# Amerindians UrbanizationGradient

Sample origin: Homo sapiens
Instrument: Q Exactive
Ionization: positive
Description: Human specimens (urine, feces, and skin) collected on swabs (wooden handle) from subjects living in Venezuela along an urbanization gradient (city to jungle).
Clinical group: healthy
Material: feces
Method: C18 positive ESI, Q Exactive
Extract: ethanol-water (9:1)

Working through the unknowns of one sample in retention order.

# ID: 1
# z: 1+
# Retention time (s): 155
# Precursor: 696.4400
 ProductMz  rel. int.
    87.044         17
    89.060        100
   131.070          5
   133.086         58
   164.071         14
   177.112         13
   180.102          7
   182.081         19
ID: Likely HO-PEG15-OH, OCCOCCOCCOCCOCCOCCOCCOCCOCCOCCOCCOCCOCCOCCOCCO (C30H62O16, [M+NH4]+). Class: Organooxygen compounds. (p = 0.86).
Candidates for C30H62O16 [M+NH4]+, with the chance of each: HO-PEG15-OH, OCCOCCOCCOCCOCCOCCOCCOCCOCCOCCOCCOCCOCCOCCOCCO (0.86); none of these (0.14)
Peaks: 87.044: C4H7O2+; 89.060: C4H9O2+ (*CCOCCO); 131.070: C6H11O3+; 133.086: C6H13O3+ (*CCOCCOCCO); 164.071: C9H10NO2+; 177.112: C8H17O4+ (*CCOCCOCCOCCO); 180.102: C10H14NO2+; 182.081: C9H12NO3+

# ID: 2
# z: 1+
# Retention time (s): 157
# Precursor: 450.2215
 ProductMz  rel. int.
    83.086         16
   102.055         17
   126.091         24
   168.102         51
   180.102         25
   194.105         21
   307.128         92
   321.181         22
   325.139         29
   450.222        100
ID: Ion formula probably C22H32N3O7+. This scan alone may not settle the call. (p = 0.67).
Peaks: 83.086: C6H11+; 102.055: C4H8NO2+; 126.091: C7H12NO+; 168.102: C9H14NO2+; 180.102: C10H14NO2+; 194.105: C10H14N2O2+•; 307.128: C15H19N2O5+; 321.181: C17H25N2O4+; 325.139: C15H21N2O6+; 450.222: C22H32N3O7+ precursor

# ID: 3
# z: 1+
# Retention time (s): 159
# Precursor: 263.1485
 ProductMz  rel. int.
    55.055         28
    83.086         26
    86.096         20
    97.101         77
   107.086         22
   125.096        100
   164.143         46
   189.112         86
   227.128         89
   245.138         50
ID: Precursor loses H2O to 245.138, 2 H2O to 227.128, C6H12O6 to 83.086. By mass alone: 164.143 C11H18N+, 97.101 C7H13+, 86.096 C5H12N+, 83.086 C6H11+, 55.055 C4H7+.

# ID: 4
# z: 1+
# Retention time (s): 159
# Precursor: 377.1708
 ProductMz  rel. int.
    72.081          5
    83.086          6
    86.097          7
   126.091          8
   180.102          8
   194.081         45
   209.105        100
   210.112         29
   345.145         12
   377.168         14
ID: Precursor loses CH4O to 345.145. By mass alone: 86.097 C5H12N+, 83.086 C6H11+. Candidate ion formulas, none certain: C19H25N2O6+ (score 0.32, explains 97%).

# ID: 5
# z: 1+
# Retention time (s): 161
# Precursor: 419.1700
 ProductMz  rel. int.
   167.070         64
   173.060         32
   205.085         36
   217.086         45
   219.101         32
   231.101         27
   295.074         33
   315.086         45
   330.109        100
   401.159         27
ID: Likely syringaresinol, COc1cc(C2OCC3C(c4cc(OC)c(O)c(OC)c4)OCC23)cc(OC)c1O or a close isomer (C22H26O8, [M+H]+). (p = 0.74).
Candidates for C22H26O8 [M+H]+, with the chance of each: syringaresinol, COc1cc(C2OCC3C(c4cc(OC)c(O)c(OC)c4)OCC23)cc(OC)c1O (0.39); none of these (0.61)
Peaks: 167.070: C9H11O3+; 173.060: C11H9O2+; 205.085: C12H13O3+; 217.086: C13H13O3+; 219.101: C13H15O3+; 231.101: C14H15O3+; 315.086: C17H15O6+; 330.109: C18H18O6+•; 401.159: C22H25O7+

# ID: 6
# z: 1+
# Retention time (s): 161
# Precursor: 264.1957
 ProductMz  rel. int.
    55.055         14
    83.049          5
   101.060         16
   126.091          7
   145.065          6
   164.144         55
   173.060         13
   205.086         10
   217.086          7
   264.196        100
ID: Ion formula probably C16H26NO2+. (p = 0.70).
Peaks: 55.055: C4H7+; 83.049: C5H7O+; 101.060: C5H9O2+; 126.091: C7H12NO+; 145.065: C10H9O+; 164.144: C11H18N+; 264.196: C16H26NO2+ precursor

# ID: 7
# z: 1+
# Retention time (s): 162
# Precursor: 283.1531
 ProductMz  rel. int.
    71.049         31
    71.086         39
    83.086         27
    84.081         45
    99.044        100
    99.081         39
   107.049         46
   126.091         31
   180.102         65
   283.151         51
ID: By mass alone: 84.081 C5H10N+, 83.086 C6H11+, 71.086 C5H11+.

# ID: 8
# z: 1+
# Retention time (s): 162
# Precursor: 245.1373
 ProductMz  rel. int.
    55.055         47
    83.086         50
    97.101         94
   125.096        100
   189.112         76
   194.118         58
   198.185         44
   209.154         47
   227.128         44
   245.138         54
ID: Precursor loses H2O to 227.128, C6H10O5 to 83.086. By mass alone: 97.101 C7H13+, 83.086 C6H11+, 55.055 C4H7+.

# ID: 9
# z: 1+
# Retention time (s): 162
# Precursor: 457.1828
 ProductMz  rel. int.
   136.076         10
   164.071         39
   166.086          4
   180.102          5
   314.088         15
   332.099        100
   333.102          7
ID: No annotation.

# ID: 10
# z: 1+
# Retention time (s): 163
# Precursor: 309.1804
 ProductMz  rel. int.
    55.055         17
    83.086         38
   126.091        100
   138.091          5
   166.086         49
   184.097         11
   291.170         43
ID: Ion formula probably C16H25N2O4+. This scan alone may not settle the call. (p = 0.85).
Peaks: 55.055: C4H7+; 83.086: C6H11+; 126.091: C7H12NO+; 138.091: C8H12NO+; 166.086: C9H12NO2+; 184.097: C9H14NO3+; 291.170: C16H23N2O3+

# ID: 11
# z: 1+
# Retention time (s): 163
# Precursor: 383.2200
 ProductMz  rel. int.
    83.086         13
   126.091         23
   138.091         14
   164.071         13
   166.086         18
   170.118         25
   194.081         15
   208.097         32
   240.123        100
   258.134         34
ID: Ion formula probably C19H31N2O6+. (p = 0.68).
Peaks: 83.086: C6H11+; 126.091: C7H12NO+; 138.091: C8H12NO+; 164.071: C9H10NO2+; 166.086: C9H12NO2+; 170.118: C9H16NO2+; 194.081: C10H12NO3+; 208.097: C11H14NO3+; 240.123: C12H18NO4+; 258.134: C12H20NO5+

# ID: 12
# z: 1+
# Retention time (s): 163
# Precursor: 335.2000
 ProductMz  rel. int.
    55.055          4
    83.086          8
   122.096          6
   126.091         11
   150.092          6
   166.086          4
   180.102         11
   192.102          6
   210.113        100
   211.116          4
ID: By mass alone: 122.096 C8H12N+, 83.086 C6H11+.

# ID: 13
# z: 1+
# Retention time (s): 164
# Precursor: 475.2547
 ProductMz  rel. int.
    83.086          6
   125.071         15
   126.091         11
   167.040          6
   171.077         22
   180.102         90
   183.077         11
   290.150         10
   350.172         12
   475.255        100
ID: By mass alone: 83.086 C6H11+. Candidate ion formulas, none certain: C24H35N4O6+ (score 0.20, explains 100%).

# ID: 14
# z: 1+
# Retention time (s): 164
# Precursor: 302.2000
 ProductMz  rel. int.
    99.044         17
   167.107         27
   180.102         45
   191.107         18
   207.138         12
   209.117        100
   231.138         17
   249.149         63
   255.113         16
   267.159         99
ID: No annotation.

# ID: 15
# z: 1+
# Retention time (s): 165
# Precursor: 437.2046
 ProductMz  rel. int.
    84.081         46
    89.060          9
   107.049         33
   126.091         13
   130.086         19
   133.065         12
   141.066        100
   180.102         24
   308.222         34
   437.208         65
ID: By mass alone: 89.060 C4H9O2+, 84.081 C5H10N+.

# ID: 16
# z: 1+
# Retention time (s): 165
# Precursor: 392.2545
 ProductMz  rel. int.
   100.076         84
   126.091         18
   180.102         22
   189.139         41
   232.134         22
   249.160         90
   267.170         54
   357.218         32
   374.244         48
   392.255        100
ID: C21H34N3O4+; most likely C21H33N3O4 as [M+H]+. No structure assigned. (p = 0.74).
Peaks: 100.076: C5H10NO+; 126.091: C7H12NO+; 180.102: C10H14NO2+; 189.139: C12H17N2+; 232.134: C14H18NO2+; 249.160: C14H21N2O2+; 267.170: C14H23N2O3+; 357.218: C21H29N2O3+; 374.244: C21H32N3O3+; 392.255: C21H34N3O4+ precursor

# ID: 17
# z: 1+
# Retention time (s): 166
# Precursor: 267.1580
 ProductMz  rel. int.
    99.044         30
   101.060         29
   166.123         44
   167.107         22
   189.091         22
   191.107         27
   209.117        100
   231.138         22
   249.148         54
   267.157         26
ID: C15H23O4+; most likely C15H22O4 as [M+H]+. No structure assigned. (p = 0.78).
Peaks: 99.044: C5H7O2+; 101.060: C5H9O2+; 167.107: C10H15O2+; 189.091: C12H13O2+; 191.107: C12H15O2+; 209.117: C12H17O3+; 231.138: C15H19O2+; 249.148: C15H21O3+; 267.157: C15H23O4+ precursor

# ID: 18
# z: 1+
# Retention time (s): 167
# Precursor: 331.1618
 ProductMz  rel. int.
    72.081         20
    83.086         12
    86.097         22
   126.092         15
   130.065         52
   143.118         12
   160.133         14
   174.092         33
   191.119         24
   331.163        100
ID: By mass alone: 130.065 C9H8N+, 86.097 C5H12N+, 83.086 C6H11+, 72.081 C4H10N+.

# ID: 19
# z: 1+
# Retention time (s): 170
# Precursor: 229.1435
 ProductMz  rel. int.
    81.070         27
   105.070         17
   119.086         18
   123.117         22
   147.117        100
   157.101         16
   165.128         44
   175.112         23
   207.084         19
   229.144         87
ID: Likely the lipid FA 12:2;O2 (C12H20O4, [M+H]+). (p = 0.74).
Peaks: 81.070: C6H9+; 105.070: C8H9+; 119.086: C9H11+; 123.117: C9H15+; 147.117: C11H15+; 157.101: C12H13+; 165.128: C11H17O+; 175.112: C12H15O+; 229.144: C12H21O4+ precursor

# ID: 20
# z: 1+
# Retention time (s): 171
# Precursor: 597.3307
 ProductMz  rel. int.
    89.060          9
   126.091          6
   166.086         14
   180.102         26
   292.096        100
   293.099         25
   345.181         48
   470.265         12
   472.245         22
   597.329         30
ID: By mass alone: 89.060 C4H9O2+.

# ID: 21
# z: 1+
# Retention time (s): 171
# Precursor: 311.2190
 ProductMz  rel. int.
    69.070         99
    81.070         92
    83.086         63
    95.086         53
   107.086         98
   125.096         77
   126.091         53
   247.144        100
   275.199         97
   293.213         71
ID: Precursor loses 2 H2O to 275.199. By mass alone: 107.086 C8H11+, 95.086 C7H11+, 83.086 C6H11+, 81.070 C6H9+, 69.070 C5H9+.

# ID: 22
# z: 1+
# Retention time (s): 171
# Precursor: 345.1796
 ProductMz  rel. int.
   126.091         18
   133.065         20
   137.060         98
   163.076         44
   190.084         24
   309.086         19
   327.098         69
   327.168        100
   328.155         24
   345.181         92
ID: Precursor loses NH3 to 328.155.

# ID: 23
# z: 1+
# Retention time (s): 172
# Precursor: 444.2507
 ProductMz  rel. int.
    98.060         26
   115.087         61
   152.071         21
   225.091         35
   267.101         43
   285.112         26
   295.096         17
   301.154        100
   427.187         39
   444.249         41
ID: Ion formula probably C24H34N3O5+. (p = 0.70).
Peaks: 98.060: C5H8NO+; 115.087: C5H11N2O+; 152.071: C8H10NO2+; 225.091: C15H13O2+; 267.101: C17H15O3+; 285.112: C17H17O4+; 301.154: C17H21N2O3+; 444.249: C24H34N3O5+ precursor

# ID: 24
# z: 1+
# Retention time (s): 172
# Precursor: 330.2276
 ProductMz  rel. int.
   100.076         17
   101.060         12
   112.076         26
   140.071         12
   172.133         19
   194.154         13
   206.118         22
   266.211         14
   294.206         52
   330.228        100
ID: Ion formula probably C17H32NO5+. (p = 0.55).
Peaks: 100.076: C5H10NO+; 101.060: C5H9O2+; 112.076: C6H10NO+; 140.071: C7H10NO2+; 172.133: C9H18NO2+; 194.154: C12H20NO+; 266.211: C16H28NO2+; 294.206: C17H28NO3+; 330.228: C17H32NO5+ precursor

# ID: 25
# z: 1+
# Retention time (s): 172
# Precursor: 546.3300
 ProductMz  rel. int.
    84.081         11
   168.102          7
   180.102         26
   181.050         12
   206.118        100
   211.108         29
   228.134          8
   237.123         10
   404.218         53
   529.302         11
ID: C28H44N5O6+; most likely C28H43N5O6 as [M+H]+. No structure assigned. This scan alone may not settle the call. (p = 0.77).
Peaks: 84.081: C5H10N+; 168.102: C9H14NO2+; 180.102: C10H14NO2+; 206.118: C12H16NO2+; 211.108: C10H15N2O3+; 228.134: C10H18N3O3+; 237.123: C12H17N2O3+; 404.218: C21H30N3O5+; 529.302: C28H41N4O6+

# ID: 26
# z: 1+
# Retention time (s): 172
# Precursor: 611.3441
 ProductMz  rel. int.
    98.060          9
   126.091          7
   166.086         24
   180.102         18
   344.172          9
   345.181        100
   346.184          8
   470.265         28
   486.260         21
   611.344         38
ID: C33H47N4O7+; most likely C33H46N4O7 as [M+H]+. No structure assigned. Class: Tetrapyrroles and derivatives. (p = 0.86).
Candidates for C33H46N4O7 [M+H]+, with the chance of each: CCC1C(C=C2NC(Cc3[nH]c(CC4NC(=O)C(C(C)O)=C4C)c(C)c3CCC(=O)O)=C(CCC(=O)O)C2C)NC(=O)C1C (0.09); CCC1C(CC2=NC(Cc3[nH]c(CC4NC(=O)C(CCO)=C4C)c(C)c3CCC(=O)O)C(CCC(=O)O)=C2C)NC(=O)C1C (in silico) (0.07); CCC1=C(C)C(Cc2[nH]c(Cc3[nH]c(CC4NC(=O)C(C)C4CCO)c(C)c3CCC(=O)O)c(CCC(=O)O)c2C)NC1=O (in silico) (0.04); none of these (0.80)
Peaks: 98.060: C5H8NO+; 126.091: C7H12NO+; 166.086: C9H12NO2+; 180.102: C10H14NO2+; 344.172: C16H26NO7+; 345.181: C19H25N2O4+; 470.265: C26H36N3O5+; 486.260: C26H36N3O6+; 611.344: C33H47N4O7+ precursor

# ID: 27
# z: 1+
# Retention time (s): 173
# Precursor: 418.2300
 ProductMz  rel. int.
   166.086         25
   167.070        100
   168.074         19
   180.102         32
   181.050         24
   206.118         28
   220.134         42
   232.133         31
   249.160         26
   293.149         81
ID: Ion formula probably C22H32N3O5+. (p = 0.56).
Peaks: 166.086: C9H12NO2+; 167.070: C9H11O3+; 180.102: C10H14NO2+; 181.050: C9H9O4+; 206.118: C12H16NO2+; 220.134: C13H18NO2+; 232.133: C14H18NO2+; 249.160: C14H21N2O2+; 293.149: C15H21N2O4+

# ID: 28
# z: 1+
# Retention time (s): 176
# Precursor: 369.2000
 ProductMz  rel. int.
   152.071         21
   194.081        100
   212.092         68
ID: Candidate ion formulas, none certain: C18H29N2O6+ (score 0.17, explains 90%).

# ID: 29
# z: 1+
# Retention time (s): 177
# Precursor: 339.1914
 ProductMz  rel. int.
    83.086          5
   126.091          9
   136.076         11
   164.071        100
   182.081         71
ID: C17H27N2O5+; most likely C17H26N2O5 as [M+H]+. No structure assigned. This scan alone may not settle the call. (p = 0.76).
Peaks: 83.086: C6H11+; 126.091: C7H12NO+; 136.076: C8H10NO+; 164.071: C9H10NO2+; 182.081: C9H12NO3+

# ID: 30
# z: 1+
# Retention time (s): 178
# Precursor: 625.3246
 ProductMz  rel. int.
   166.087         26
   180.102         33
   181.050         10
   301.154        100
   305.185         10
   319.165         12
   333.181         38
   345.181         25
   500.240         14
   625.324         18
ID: C33H45N4O8+; most likely C33H44N4O8 as [M+H]+. No structure assigned. This scan alone may not settle the call. (p = 0.80).
Peaks: 166.087: C9H12NO2+; 180.102: C10H14NO2+; 301.154: C17H21N2O3+; 305.185: C17H25N2O3+; 319.165: C17H23N2O4+; 333.181: C18H25N2O4+; 345.181: C19H25N2O4+; 625.324: C33H45N4O8+ precursor
